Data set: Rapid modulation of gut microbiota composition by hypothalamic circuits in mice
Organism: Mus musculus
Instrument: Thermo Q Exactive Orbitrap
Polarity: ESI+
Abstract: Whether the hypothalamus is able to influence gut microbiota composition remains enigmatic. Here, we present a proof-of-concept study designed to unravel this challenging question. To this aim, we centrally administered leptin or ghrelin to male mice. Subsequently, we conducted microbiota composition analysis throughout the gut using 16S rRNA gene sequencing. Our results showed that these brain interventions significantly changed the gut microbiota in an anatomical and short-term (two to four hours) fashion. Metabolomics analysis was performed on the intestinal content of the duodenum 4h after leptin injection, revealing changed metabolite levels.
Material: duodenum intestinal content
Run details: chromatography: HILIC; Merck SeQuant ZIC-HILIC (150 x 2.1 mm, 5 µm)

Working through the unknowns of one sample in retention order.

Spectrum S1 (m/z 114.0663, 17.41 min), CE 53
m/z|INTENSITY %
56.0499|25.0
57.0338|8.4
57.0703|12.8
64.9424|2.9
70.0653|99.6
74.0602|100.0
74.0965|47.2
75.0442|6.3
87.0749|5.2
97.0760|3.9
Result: Ion formula C4H8N3O+; adduct and structure open. This scan alone may not settle the call.

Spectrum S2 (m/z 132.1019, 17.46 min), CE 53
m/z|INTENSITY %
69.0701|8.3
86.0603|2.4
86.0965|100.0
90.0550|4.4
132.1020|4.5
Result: Tentatively Leucine, CC(C)CC(N)C(=O)O or a related isomer (C6H13NO2, [M+H]+). Confidence 0.54.
Peak formulas, by exact mass: 69.0701 C5H9+ (CH5NO2 lost) | 86.0965 C5H12N+ (CH2O2 lost) | 90.0550 C3H8NO2+ (C3H6 lost) | 132.1020 C6H14NO2+ (precursor)
Possible structures for C6H13NO2 [M+H]+ (probability): Leucine, CC(C)CC(N)C(=O)O 27% | Isoleucine, CCC(C)C(N)C(=O)O 9% | other 64%

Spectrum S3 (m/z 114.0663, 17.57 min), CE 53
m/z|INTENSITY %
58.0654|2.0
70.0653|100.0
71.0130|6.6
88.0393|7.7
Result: Ion C4H8N3O+, likely [M+H]+ of C4H7N3O; structure open.

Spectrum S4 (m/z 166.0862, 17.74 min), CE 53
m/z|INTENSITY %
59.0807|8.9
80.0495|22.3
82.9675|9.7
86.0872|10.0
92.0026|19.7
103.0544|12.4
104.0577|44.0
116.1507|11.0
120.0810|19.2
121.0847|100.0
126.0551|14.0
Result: Ion formula C9H12NO2+; adduct and structure open. Much of the strong signal is not assigned to this ion.

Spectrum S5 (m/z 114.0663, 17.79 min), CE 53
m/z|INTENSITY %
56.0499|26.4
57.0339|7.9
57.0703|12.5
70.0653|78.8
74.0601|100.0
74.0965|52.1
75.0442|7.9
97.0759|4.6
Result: Ion formula C4H8N3O+; adduct and structure open. This scan alone may not settle the call.

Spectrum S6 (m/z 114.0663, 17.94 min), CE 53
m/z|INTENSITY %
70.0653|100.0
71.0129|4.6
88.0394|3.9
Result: Ion C4H8N3O+, likely [M+H]+ of C4H7N3O; structure open.

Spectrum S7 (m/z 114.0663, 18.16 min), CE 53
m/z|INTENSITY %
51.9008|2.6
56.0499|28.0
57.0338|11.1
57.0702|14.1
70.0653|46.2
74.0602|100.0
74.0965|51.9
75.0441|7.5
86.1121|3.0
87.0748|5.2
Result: Ion formula C4H8N3O+; adduct and structure open. This scan alone may not settle the call. Confidence 0.97.
Peak formulas, by exact mass: 56.0499 C3H6N+ (CH2N2O lost) | 57.0338 C3H5O+ (CH3N3 lost) | 74.0602 C3H8NO+ (CN2 lost)

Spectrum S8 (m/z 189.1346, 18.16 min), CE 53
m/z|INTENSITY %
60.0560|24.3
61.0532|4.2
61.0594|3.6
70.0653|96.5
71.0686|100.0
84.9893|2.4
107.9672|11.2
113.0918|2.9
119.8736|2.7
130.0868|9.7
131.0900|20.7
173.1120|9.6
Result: Ion C7H17N4O2+, likely [M+H]+ of C7H16N4O2; structure open. Much of the strong signal is not assigned to this ion.

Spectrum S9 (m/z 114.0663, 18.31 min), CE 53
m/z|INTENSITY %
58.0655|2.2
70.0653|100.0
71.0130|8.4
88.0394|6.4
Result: Ion C4H8N3O+, likely [M+H]+ of C4H7N3O; structure open.

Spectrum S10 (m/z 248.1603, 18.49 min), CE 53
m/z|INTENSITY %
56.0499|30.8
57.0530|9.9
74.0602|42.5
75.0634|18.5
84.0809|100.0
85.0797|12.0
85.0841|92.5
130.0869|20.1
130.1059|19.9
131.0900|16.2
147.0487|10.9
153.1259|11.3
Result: Ion C10H22N3O4+, likely [M+H]+ of C10H21N3O4; structure open. Confidence 0.83.
Peak formulas, by exact mass: 56.0499 C3H6N+ (C7H16N2O4 lost) | 74.0602 C3H8NO+ (C7H14N2O3 lost) | 84.0809 C5H10N+ (C5H12N2O4 lost) | 130.0869 C6H12NO2+ (C4H10N2O2 lost)

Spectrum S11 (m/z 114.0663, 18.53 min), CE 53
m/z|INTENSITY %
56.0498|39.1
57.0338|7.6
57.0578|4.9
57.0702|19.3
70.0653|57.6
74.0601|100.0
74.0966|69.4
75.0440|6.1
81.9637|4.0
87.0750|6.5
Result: Ion formula C4H8N3O+; adduct and structure open. This scan alone may not settle the call.

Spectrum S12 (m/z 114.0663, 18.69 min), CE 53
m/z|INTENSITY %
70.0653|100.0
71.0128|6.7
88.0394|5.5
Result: Ion C4H8N3O+, likely [M+H]+ of C4H7N3O; structure open.

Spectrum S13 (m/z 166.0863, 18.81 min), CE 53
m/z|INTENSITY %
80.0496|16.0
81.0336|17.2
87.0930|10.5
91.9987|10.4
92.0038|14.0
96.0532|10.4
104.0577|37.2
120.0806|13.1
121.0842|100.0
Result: Ion formula C9H12NO2+; adduct and structure open. Much of the strong signal is not assigned to this ion.

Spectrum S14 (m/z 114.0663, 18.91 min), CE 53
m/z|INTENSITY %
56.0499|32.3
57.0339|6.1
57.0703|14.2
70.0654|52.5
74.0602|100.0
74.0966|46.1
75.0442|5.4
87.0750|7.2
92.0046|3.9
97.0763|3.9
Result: Ion formula C4H8N3O+; adduct and structure open. This scan alone may not settle the call. Confidence 0.98.
Peak formulas, by exact mass: 56.0499 C3H6N+ (CH2N2O lost) | 57.0339 C3H5O+ (CH3N3 lost) | 74.0602 C3H8NO+ (CN2 lost)

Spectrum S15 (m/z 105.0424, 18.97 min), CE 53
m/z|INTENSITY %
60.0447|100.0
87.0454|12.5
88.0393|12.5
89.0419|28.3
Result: Best ion formula, uncertain: C4H6N2Na+. This ion alone may not settle the call. Much of the strong signal is not assigned to this ion.

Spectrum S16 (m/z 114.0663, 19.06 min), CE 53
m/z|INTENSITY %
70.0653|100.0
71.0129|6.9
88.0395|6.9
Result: Ion C4H8N3O+, likely [M+H]+ of C4H7N3O; structure open.

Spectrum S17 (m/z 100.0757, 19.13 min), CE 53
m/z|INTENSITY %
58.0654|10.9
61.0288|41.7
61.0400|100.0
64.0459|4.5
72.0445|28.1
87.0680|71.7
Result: Ion formula C5H10NO+; adduct and structure open. Much of the strong signal is not assigned to this ion.

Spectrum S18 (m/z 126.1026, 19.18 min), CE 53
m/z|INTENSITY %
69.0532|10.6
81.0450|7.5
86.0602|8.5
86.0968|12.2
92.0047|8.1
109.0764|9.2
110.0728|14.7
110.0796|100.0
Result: Ion C6H12N3+, likely [M+H]+ of C6H11N3; structure open. Much of the strong signal is not assigned to this ion.

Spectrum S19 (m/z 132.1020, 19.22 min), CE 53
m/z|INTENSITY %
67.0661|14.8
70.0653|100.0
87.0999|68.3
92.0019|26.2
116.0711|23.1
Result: Ion C6H14NO2+, likely [M+H]+ of C6H13NO2; structure open. Confidence 0.71.
Peak formulas, by exact mass: 70.0653 C4H8N+ (C2H6O2 lost) | 116.0711 C5H10NO2+ (CH4 lost)
